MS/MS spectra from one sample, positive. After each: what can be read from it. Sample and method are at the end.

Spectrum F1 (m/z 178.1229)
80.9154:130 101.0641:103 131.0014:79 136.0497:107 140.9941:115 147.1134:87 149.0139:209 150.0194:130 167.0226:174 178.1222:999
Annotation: Ion formula probably C11H16NO+. This scan alone may not settle the call. Elutes at 237 s.

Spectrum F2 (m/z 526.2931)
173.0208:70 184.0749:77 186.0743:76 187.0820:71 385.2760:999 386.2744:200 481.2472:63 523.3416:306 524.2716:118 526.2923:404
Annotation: Ion formula probably C27H45NO7P+. Class: Glycerophospholipids. Estimated probability 0.83. Elutes at 242 s.
Assigned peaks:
  173.0208 = C3H10O6P+
  184.0749 = C12H10NO+
  186.0743 = C8H12NO4+
  526.2923 = C27H45NO7P+ (precursor)

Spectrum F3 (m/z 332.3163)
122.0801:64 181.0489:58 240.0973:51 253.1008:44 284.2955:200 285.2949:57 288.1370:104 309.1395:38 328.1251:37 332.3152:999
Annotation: Ion formula probably C19H42NO3+. Elutes at 243 s.

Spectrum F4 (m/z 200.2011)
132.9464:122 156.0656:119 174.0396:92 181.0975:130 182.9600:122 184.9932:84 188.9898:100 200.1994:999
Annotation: Ion formula probably C12H26NO+. Elutes at 246 s.

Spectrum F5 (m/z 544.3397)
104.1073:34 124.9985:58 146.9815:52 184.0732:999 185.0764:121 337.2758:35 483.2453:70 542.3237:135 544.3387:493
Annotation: Likely formula C28H50NO7P ([M+H]+, ion C28H51NO7P+). Estimated probability 0.94. Elutes at 247 s.
Assigned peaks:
  124.9985 = C2H6O4P+
  184.0732 = C5H15NO4P+
  544.3387 = C28H51NO7P+ (precursor)

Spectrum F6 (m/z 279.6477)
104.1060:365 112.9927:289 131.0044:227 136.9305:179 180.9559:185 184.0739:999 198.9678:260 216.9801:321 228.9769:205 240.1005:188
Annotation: No annotation. Elutes at 249 s.

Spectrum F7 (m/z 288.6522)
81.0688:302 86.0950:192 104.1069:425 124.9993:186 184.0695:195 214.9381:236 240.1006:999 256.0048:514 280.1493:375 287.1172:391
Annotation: Not annotated. Elutes at 249 s.

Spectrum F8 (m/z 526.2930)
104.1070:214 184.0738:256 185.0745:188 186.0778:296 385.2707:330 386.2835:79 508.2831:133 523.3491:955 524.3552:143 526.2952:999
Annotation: Ion formula probably C27H45NO7P+. Elutes at 249 s.

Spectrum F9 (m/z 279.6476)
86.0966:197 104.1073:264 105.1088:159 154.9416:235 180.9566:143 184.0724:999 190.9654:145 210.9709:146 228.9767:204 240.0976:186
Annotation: Not annotated. Elutes at 250 s.

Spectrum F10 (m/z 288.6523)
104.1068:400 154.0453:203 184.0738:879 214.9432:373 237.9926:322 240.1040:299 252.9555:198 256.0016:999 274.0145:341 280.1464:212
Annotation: Unknown. Elutes at 251 s.

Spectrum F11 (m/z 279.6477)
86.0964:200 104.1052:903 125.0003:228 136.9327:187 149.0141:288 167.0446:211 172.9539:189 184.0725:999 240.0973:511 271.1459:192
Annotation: Unknown. Elutes at 251 s.

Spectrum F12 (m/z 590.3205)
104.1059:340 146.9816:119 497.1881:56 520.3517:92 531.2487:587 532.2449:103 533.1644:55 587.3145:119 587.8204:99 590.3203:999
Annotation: Likely the lipid LPC 22:6 (C30H50NO7P, [M+Na]+). Estimated probability 0.78. Elutes at 254 s.
Assigned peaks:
  104.1059 = C5H14NO+
  146.9816 = C2H5NaO4P+
  531.2487 = C27H41NaO7P+ loss of C3H9N
  532.2449 = C26H40NNaO7P+ loss of C4H10

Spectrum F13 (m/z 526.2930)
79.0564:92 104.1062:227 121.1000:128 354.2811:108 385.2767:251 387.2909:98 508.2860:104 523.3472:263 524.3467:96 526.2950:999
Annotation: Ion formula C27H45NO7P+; adduct and structure open. This scan alone may not settle the call. Elutes at 254 s.

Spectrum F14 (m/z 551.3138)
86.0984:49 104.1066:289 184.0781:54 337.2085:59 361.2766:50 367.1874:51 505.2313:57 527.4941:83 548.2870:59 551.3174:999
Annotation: Fragments with one fitting formula: 104.1066 C5H14NO+. Elutes at 254 s.

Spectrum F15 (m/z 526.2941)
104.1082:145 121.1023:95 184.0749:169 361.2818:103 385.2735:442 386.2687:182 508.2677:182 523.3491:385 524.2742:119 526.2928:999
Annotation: Ion formula C27H45NO7P+; adduct and structure open. This scan alone may not settle the call. Elutes at 256 s.

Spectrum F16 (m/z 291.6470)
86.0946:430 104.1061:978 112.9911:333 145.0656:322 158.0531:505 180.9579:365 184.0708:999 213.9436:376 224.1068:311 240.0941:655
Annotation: Unassigned. Elutes at 256 s.

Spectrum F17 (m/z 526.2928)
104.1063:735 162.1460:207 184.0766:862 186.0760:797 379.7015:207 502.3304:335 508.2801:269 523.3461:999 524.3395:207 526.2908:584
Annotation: Ion formula C27H45NO7P+; adduct and structure open. This scan alone may not settle the call. Elutes at 258 s.

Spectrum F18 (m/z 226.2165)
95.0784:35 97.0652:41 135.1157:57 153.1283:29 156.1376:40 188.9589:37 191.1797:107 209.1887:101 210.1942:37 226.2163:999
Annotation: Tentatively the lipid FA 14:1 amide (C14H27NO, [M+H]+). Elutes at 264 s.

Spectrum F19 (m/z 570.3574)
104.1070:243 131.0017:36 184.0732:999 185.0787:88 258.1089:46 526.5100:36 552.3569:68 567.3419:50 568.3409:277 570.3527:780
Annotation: Likely formula C30H52NO7P ([M+H]+, ion C30H53NO7P+). Class: Glycerophospholipids. Estimated probability 0.89. Elutes at 264 s.
Assigned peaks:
  104.1070 = C5H14NO+
  184.0732 = C5H15NO4P+
  258.1089 = C8H21NO6P+
  570.3527 = C30H53NO7P+ (precursor)

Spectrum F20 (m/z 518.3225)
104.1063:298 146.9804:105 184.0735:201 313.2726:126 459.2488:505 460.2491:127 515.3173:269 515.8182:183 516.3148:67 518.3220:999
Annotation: Likely the lipid LPC 16:0 (C24H50NO7P, [M+Na]+). Estimated probability 0.88. Elutes at 265 s.
Assigned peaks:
  104.1063 = C5H14NO+
  146.9804 = C2H5NaO4P+
  313.2726 = C19H37O3+
  459.2488 = C21H41NaO7P+ loss of C3H9N

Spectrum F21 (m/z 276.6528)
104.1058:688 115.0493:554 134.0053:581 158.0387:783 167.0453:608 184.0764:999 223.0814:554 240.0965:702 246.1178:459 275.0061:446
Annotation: No annotation. Elutes at 266 s.

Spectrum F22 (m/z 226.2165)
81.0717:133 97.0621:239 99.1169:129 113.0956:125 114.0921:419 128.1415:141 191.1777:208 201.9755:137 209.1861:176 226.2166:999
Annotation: Ion formula C14H28NO+; adduct and structure open. Elutes at 267 s.

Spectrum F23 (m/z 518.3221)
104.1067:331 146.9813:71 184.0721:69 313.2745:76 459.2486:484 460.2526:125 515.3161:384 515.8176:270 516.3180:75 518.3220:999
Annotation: Likely the lipid LPC 16:0 (C24H50NO7P, [M+Na]+). Estimated probability 0.89. Elutes at 269 s.
Assigned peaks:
  104.1067 = C5H14NO+
  146.9813 = C2H5NaO4P+
  313.2745 = C19H37O3+
  459.2486 = C21H41NaO7P+ loss of C3H9N
  518.3220 = C24H50NNaO7P+ (precursor)

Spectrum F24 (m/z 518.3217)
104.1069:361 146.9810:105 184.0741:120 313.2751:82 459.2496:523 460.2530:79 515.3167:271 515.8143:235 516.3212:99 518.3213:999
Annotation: Likely the lipid LPC 16:0 (C24H50NO7P, [M+Na]+). Estimated probability 0.89. Elutes at 270 s.
Assigned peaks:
  104.1069 = C5H14NO+
  146.9810 = C2H5NaO4P+
  459.2496 = C21H41NaO7P+ loss of C3H9N
  518.3213 = C24H50NNaO7P+ (precursor)

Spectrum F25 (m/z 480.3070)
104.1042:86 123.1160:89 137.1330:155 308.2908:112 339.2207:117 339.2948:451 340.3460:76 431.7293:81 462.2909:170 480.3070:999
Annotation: Ion formula C23H47NO7P+; adduct and structure open. This scan alone may not settle the call. Elutes at 278 s.

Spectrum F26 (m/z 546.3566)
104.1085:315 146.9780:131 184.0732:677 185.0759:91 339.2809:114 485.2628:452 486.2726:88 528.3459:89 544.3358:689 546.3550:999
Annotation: Likely formula C28H52NO7P ([M+H]+, ion C28H53NO7P+). Elutes at 280 s.

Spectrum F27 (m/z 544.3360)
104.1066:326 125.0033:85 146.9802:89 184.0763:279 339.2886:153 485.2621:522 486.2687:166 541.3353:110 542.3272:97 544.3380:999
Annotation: Likely formula C26H52NO7P ([M+Na]+, ion C26H52NNaO7P+). Estimated probability 0.94. Elutes at 281 s.
Assigned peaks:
  104.1066 = C5H14NO+
  184.0763 = C12H10NO+
  485.2621 = C23H43NaO7P+ loss of C3H9N
  544.3380 = C26H52NNaO7P+ (precursor)

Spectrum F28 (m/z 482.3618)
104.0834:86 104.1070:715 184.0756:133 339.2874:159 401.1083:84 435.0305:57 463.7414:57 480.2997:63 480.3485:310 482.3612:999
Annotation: Tentative formulas, best first: C31H48NO3+, score 0.52. Top candidate: [M+H]+ of C31H47NO3. Assuming C31H48NO3+: main product ions: 339.2874 C21H39O3+, 184.0756 C12H10NO+, 104.1070 C5H14NO+. Elutes at 282 s.

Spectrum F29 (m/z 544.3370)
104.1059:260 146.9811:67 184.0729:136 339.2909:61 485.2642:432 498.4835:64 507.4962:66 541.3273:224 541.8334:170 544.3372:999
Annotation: Likely formula C26H52NO7P ([M+Na]+, ion C26H52NNaO7P+). Class: Glycerophospholipids. Estimated probability 0.82. Elutes at 283 s.
Assigned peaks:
  104.1059 = C5H14NO+
  146.9811 = C2H5NaO4P+
  485.2642 = C23H43NaO7P+ loss of C3H9N
  544.3372 = C26H52NNaO7P+ (precursor)

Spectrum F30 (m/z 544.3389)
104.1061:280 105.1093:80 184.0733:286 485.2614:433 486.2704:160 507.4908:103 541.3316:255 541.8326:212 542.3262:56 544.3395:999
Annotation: Likely the lipid LPC 18:1 (C26H52NO7P, [M+Na]+). Estimated probability 0.75. Elutes at 284 s.
Assigned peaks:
  104.1061 = C5H14NO+
  485.2614 = C23H43NaO7P+ loss of C3H9N
  544.3395 = C26H52NNaO7P+ (precursor)

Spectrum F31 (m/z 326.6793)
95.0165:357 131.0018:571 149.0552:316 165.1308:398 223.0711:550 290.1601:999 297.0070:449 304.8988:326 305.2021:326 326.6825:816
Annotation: No confident match or formula. Elutes at 284 s.

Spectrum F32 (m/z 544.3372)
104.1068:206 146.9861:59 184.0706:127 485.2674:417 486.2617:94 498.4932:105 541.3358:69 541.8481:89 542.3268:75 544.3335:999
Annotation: Ion formula C26H52NNaO7P+; adduct and structure open. Elutes at 285 s.

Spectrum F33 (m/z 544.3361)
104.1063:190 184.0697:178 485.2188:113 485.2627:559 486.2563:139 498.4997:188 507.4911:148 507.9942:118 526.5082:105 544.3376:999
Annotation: Tentatively the lipid LPC 18:1 (C26H52NO7P, [M+Na]+). Elutes at 286 s.

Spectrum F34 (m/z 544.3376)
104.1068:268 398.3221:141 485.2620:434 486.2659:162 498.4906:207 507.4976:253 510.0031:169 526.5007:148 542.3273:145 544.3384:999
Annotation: Ion formula probably C26H52NNaO7P+. This scan alone may not settle the call. Elutes at 288 s.

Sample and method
Species: Mus musculus
Acquired on: maXis
Health: autism spectrum disorder model
Dataset: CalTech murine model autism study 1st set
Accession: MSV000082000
